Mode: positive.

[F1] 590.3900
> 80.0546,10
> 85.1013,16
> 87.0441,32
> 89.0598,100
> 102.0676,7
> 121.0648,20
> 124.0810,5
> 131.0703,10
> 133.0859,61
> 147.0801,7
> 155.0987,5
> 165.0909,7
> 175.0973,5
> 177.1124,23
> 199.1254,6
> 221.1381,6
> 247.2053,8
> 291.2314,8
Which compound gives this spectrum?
Tentative formulas, best first: C30H56NO10+ (score 0.75, explains 86%). Assuming C30H56NO10+: assigned ions: 291.2314 C19H31O2+, 247.2053 C17H27O+, 221.1381 C10H21O5+, 177.1124 C8H17O4+, 175.0973 C8H15O4+, 165.0909 C10H13O2+, 147.0801 C10H11O+, 133.0859 C6H13O3+, 131.0703 C6H11O3+, 121.0648 C8H9O+, 89.0598 C4H9O2+, 87.0441 C4H7O2+, 85.1013 C6H13+. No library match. Observed at 10.3 min.

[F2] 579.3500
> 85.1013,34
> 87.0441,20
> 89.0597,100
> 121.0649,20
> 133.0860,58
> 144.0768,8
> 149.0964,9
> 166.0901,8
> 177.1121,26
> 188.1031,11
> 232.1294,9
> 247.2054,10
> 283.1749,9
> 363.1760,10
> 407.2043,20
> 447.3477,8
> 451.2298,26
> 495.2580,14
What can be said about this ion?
Low-mass fragments fit 149.0964 C10H13O+, 144.0768 C5H10N3O2+, 133.0860 C6H13O3+, 121.0649 C8H9O+, 89.0597 C4H9O2+, 87.0441 C4H7O2+, 85.1013 C6H13+. Often a marker: 133.0860 (polyethylene glycol unit), 89.0597 (polyethylene glycol unit); isomers are possible. Tentative formulas, best first: C28H47N6O7+ (score 0.34, explains 93%). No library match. Observed at 10.3 min.

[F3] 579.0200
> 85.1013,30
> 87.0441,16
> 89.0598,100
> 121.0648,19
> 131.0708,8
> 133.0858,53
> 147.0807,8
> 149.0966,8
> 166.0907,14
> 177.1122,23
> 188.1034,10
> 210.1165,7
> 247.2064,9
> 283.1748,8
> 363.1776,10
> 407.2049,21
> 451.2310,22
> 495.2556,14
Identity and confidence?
Low-mass fragments fit 149.0966 C10H13O+, 133.0858 C6H13O3+, 131.0708 C6H11O3+, 121.0648 C8H9O+, 89.0598 C4H9O2+, 87.0441 C4H7O2+, 85.1013 C6H13+. Often a marker: 133.0858 (polyethylene glycol unit), 89.0598 (polyethylene glycol unit); isomers are possible. Tentative formulas, best first: C14H21NaO21P+ (score 0.09, explains 69%). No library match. Observed at 10.3 min.

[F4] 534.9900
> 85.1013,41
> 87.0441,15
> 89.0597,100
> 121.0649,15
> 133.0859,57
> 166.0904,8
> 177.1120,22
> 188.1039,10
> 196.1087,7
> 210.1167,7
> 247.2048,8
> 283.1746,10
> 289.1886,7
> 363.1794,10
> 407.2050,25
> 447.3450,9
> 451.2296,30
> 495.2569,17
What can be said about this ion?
Low-mass fragments fit 133.0859 C6H13O3+, 121.0649 C8H9O+, 89.0597 C4H9O2+, 87.0441 C4H7O2+, 85.1013 C6H13+. Often a marker: 133.0859 (polyethylene glycol unit), 89.0597 (polyethylene glycol unit); isomers are possible. Formula: undetermined. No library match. Observed at 10.3 min.

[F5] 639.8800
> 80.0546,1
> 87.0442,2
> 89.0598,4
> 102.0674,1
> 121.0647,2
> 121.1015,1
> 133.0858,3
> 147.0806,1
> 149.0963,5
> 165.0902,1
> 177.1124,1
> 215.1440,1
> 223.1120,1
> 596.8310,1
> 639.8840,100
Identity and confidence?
Low-mass fragments fit 149.0963 C10H13O+, 133.0858 C6H13O3+, 121.1015 C9H13+, 121.0647 C8H9O+, 89.0598 C4H9O2+, 87.0442 C4H7O2+. Often a marker: 133.0858 (polyethylene glycol unit), 89.0598 (polyethylene glycol unit); isomers are possible. Formula: undetermined. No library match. Observed at 10.4 min.

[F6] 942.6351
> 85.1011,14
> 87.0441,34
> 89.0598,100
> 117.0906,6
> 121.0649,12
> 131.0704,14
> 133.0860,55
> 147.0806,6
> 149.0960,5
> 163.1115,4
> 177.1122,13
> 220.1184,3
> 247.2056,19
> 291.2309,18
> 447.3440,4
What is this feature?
Tentatively CCCCCCCCCc1ccc(OCCOCCOCCOCCOCCOCCOCCOCCOCCOCCOCCOCCOCCOCCOCCOCCO)cc1 or a related isomer (C47H88O17, [M+NH4]+). Observed at 10.5 min.
Fragment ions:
291.2309: C19H31O2+
247.2056: C17H27O+
177.1122: C8H17O4+
163.1115: C11H15O+
149.0960: C10H13O+
147.0806: C10H11O+
133.0860: C6H13O3+
131.0704: C6H11O3+
121.0649: C8H9O+
117.0906: C6H13O2+
89.0598: C4H9O2+
87.0441: C4H7O2+
85.1011: C6H13+
Ranked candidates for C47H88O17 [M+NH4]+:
CCCCCCCCCc1ccc(OCCOCCOCCOCCOCCOCCOCCOCCOCCOCCOCCOCCOCCOCCOCCOCCO)cc1 0.37
CCCCCCC(C)(C)c1ccc(OCCOCCOCCOCCOCCOCCOCCOCCOCCOCCOCCOCCOCCOCCOCCOCCO)cc1 0.07
CCCCCC(C)(CC)c1ccc(OCCOCCOCCOCCOCCOCCOCCOCCOCCOCCOCCOCCOCCOCCOCCOCCO)cc1 0.06
CCCC(C)(CC(C)C)c1ccc(OCCOCCOCCOCCOCCOCCOCCOCCOCCOCCOCCOCCOCCOCCOCCOCCO)cc1 0.06
not listed 0.44

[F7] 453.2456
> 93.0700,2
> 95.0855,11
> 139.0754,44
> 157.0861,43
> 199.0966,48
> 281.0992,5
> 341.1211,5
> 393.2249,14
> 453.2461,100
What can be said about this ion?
Likely formula C22H38O8 ([M+Na]+, ion C22H38NaO8+). Observed at 10.6 min.
Fragment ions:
453.2461: C22H38NaO8+ (precursor)
393.2249: C20H34NaO6+ loss of C2H4O2
341.1211: C14H22NaO8+ loss of C8H16
281.0992: C12H18NaO6+ loss of C10H20O2
199.0966: C10H15O4+
157.0861: C8H13O3+
139.0754: C8H11O2+
95.0855: C7H11+
93.0700: C7H9+

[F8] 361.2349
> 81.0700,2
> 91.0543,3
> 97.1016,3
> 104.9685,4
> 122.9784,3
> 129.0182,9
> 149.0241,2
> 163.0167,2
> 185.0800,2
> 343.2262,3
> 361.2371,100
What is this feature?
Best ion formula, uncertain: C20H34NaO4+. Observed at 10.6 min.
Fragment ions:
361.2371: C20H34NaO4+ (precursor)
185.0800: C9H13O4+ loss of C11H21Na
129.0182: C5H5O4+
97.1016: C7H13+
91.0543: C7H7+
81.0700: C6H9+

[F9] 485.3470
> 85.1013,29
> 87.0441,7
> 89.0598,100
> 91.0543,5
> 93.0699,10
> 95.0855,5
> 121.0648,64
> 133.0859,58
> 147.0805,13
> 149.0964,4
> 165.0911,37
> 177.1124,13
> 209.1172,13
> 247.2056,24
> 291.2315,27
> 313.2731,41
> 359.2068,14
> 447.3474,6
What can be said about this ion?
Tentatively CCCCCCCCCc1ccc(OCCOCCOCCOCCOCCOCCO)cc1 or a related isomer (C27H48O7, [M+H]+). Likely class: Benzene and substituted derivatives. Observed at 10.7 min.
Fragment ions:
359.2068: C18H31O7+ loss of C9H18
313.2731: C19H37O3+ loss of C8H12O4
291.2315: C19H31O2+ loss of C8H18O5
247.2056: C17H27O+
209.1172: C12H17O3+
165.0911: C10H13O2+
147.0805: C10H11O+
121.0648: C8H9O+
95.0855: C7H11+
93.0699: C7H9+
91.0543: C7H7+
87.0441: C4H7O2+
85.1013: C6H13+
Ranked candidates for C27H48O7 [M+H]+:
CCCCCCCCCc1ccc(OCCOCCOCCOCCOCCOCCO)cc1 0.12
CCCCCCC(C)(C)c1ccc(OCCOCCOCCOCCOCCOCCO)cc1 0.12
not listed 0.76

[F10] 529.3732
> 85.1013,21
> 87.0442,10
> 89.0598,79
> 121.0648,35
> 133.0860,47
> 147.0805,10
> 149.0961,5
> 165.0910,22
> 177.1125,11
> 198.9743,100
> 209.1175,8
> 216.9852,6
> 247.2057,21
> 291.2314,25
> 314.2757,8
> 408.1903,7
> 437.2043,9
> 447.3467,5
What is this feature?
Ion formula C29H53O8+; adduct and structure open. Observed at 10.7 min.
Fragment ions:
447.3467: C28H47O4+ loss of CH6O4
291.2314: C19H31O2+
247.2057: C17H27O+
209.1175: C12H17O3+
165.0910: C10H13O2+
149.0961: C10H13O+
147.0805: C10H11O+
121.0648: C8H9O+
87.0442: C4H7O2+
85.1013: C6H13+

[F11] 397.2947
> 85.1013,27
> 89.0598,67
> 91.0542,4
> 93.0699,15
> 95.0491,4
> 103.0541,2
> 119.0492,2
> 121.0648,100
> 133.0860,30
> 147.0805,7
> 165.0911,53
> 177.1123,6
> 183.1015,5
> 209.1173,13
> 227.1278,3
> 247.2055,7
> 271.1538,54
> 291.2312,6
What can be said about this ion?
Tentatively nonoxynol 4, CCCCCCCCCc1ccc(OCCOCCOCCOCCO)cc1 or a related isomer (C23H40O5, [M+H]+). Observed at 10.7 min.
Fragment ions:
291.2312: C19H31O2+ loss of C4H10O3
271.1538: C14H23O5+ loss of C9H18
247.2055: C17H27O+ loss of C6H14O4
209.1173: C12H17O3+ loss of C11H24O2
183.1015: C10H15O3+
165.0911: C10H13O2+
147.0805: C10H11O+
121.0648: C8H9O+
95.0491: C6H7O+
93.0699: C7H9+
91.0542: C7H7+
85.1013: C6H13+
Ranked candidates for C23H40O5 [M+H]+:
CCCCCCC(C)(C)c1ccc(OCCOCCOCCOCCO)cc1 0.25
nonoxynol 4, CCCCCCCCCc1ccc(OCCOCCOCCOCCO)cc1 0.19
not listed 0.56

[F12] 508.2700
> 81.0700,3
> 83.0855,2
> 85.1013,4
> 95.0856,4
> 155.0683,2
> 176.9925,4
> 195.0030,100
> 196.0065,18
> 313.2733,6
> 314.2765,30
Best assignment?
A weak lead: LPG 16:0, C22H45O9P, [M+Na]+. What was isolated is the M+1 isotope of that ion. Observed at 10.8 min.

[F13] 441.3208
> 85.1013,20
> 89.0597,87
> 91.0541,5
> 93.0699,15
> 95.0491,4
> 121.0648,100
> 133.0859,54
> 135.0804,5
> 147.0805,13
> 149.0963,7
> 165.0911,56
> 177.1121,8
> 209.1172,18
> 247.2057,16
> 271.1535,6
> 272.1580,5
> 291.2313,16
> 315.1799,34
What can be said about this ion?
Tentatively CCCCCCCCCc1ccc(OCCOCCOCCOCCOCCO)cc1 or a related isomer (C25H44O6, [M+H]+). Observed at 10.8 min.
Fragment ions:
315.1799: C16H27O6+ loss of C9H18
291.2313: C19H31O2+ loss of C6H14O4
271.1535: C14H23O5+ loss of C11H22O
247.2057: C17H27O+ loss of C8H18O5
209.1172: C12H17O3+
165.0911: C10H13O2+
149.0963: C10H13O+
147.0805: C10H11O+
135.0804: C9H11O+
121.0648: C8H9O+
95.0491: C6H7O+
93.0699: C7H9+
91.0541: C7H7+
85.1013: C6H13+
Ranked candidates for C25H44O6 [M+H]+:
CCCCCCC(C)(C)c1ccc(OCCOCCOCCOCCOCCO)cc1 0.23
CCCCCCCCCc1ccc(OCCOCCOCCOCCOCCO)cc1 0.22
not listed 0.55

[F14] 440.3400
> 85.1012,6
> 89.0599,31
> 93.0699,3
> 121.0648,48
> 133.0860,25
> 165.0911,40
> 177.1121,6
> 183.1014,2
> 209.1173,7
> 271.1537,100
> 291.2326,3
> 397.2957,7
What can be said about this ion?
Low-mass fragments fit 133.0860 C6H13O3+, 121.0648 C8H9O+, 89.0599 C4H9O2+, 85.1012 C6H13+. Often a marker: 133.0860 (polyethylene glycol unit), 89.0599 (polyethylene glycol unit); isomers are possible. Formula: undetermined. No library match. Observed at 10.8 min.

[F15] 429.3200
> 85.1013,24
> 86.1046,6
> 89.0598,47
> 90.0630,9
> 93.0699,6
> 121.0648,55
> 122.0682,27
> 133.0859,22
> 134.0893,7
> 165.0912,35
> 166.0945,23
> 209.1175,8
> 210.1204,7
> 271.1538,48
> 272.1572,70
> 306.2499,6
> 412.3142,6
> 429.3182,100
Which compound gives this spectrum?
Best ion formula, uncertain: C22H46NaO6+. This ion alone may not settle the call. Observed at 10.9 min.

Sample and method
Source given for the study: environmental samples
Acquired on: Q Exactive
Run details: material: seawater dissolved organic matter; extract: PPL solid-phase extraction, methanol elution; latitude and longitude as deposited: 34.85 N, 121.56 W; method: C18 reverse phase, positive ESI, Q Exactive
Title: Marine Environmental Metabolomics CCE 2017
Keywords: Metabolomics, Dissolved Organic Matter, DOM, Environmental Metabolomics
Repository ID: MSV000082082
